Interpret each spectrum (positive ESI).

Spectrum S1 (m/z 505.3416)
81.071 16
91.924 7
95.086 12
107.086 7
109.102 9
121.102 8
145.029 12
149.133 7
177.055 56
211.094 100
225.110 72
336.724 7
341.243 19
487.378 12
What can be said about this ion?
Fragments with one fitting formula: 149.133 C11H17+, 121.102 C9H13+, 109.102 C8H13+, 107.086 C8H11+, 95.086 C7H11+, 81.071 C6H9+. No confident formula. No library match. RT = 10.7 min

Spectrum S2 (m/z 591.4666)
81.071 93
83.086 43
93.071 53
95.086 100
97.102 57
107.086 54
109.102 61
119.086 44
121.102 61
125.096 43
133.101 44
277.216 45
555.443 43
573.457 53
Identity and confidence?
Precursor loses H2O to 573.457. Fragments with one fitting formula: 133.101 C10H13+, 125.096 C8H13O+, 121.102 C9H13+, 119.086 C9H11+, 109.102 C8H13+, 107.086 C8H11+, 97.102 C7H13+, 95.086 C7H11+, 93.071 C7H9+, 83.086 C6H11+, 81.071 C6H9+. No confident formula. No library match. RT = 10.6 min

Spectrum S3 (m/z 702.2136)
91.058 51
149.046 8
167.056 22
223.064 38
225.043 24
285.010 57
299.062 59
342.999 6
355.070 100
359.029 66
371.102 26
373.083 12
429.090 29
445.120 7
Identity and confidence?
Likely siloxane background ion. RT = 11.0 min

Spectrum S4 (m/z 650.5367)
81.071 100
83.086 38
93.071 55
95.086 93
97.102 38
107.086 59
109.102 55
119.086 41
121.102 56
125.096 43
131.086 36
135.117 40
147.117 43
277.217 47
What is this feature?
Best ion formula, uncertain: C39H72NO6+. RT = 11.0 min.
Assigned peaks: 277.217 = C18H29O2+ | 147.117 = C11H15+ | 135.117 = C10H15+ | 131.086 = C10H11+ | 125.096 = C8H13O+ | 121.102 = C9H13+ | 119.086 = C9H11+ | 109.102 = C8H13+ | 107.086 = C8H11+ | 97.102 = C7H13+ | 95.086 = C7H11+ | 93.071 = C7H9+ | 83.086 = C6H11+ | 81.071 = C6H9+

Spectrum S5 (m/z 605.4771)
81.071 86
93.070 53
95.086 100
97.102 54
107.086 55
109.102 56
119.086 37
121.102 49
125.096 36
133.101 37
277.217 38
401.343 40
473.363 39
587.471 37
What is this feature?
Best ion formula, uncertain: C37H65O6+. RT = 11.0 min.
Assigned peaks: 587.471 = C37H63O5+ (H2O lost) | 473.363 = C30H49O4+ (C7H16O2 lost) | 401.343 = C27H45O2+ | 277.217 = C18H29O2+ | 133.101 = C10H13+ | 125.096 = C8H13O+ | 121.102 = C9H13+ | 119.086 = C9H11+ | 109.102 = C8H13+ | 107.086 = C8H11+ | 97.102 = C7H13+ | 95.086 = C7H11+ | 93.070 = C7H9+ | 81.071 = C6H9+

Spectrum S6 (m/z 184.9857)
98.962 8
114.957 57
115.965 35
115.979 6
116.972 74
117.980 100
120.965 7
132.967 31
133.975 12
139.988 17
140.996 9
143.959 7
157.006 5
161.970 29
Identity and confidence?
Likely inorganic or metal-containing ion. RT = 11.0 min

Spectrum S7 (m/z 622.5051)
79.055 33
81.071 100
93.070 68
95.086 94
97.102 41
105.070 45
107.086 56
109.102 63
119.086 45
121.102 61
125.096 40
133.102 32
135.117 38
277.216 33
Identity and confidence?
Best ion formula, uncertain: C37H68NO6+. RT = 11.0 min.
Chance of each structure for C37H64O6 [M+NH4]+: 10% CCCCCC1OC1CC=CCCCCCCCC(=O)OCOC(=O)CCCCCCCC=CCC1OC1CCCCC | 4% CCCCCCCCCCC(O)C1CCC(C2CCC(C3CCC(CCCCCCCCCC4=CC(C)OC4=O)O3)O2)O1 | 4% Chamuvarinin, CCCCCCC1CCCC(C2CCC(C3CCC(C(O)CCCCCCCCCCCCC4=CC(C)OC4=O)O3)O2)O1 | 4% CCCCCCCCCCC(O)C1CCC(C2CCC(C(O)CCCCCCCCCC=CCC3=CC(C)OC3=O)O2)O1 | 3% CCCCCCCCCCCCC(O)C1CCC(C2CCC(CC=CCCCCCCC(O)CC3=CC(C)OC3=O)O2)O1 | 75% none of these
Assigned peaks: 277.216 = C18H29O2+ | 135.117 = C10H15+ | 133.102 = C10H13+ | 125.096 = C8H13O+ | 121.102 = C9H13+ | 119.086 = C9H11+ | 109.102 = C8H13+ | 107.086 = C8H11+ | 105.070 = C8H9+ | 97.102 = C7H13+ | 95.086 = C7H11+ | 93.070 = C7H9+ | 81.071 = C6H9+ | 79.055 = C6H7+

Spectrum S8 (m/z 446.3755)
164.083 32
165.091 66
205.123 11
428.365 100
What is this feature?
Precursor loses H2O to 428.365. Ranked ion formulas (unconfirmed): C27H48N3O2+ 0.84. The first would be C27H47N3O2 as [M+H]+. If C27H48N3O2+: main product ions: 428.365 C27H46N3O+, 205.123 C13H17O2+, 165.091 C10H13O2+. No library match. RT = 10.8 min

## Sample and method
Organism or sample type: Mus musculus
MS platform: Q Exactive
This injection: health: healthy; method: C18 reverse phase, positive ESI, Q Exactive; material: feces; extract: methanol-water (4:1)
Project: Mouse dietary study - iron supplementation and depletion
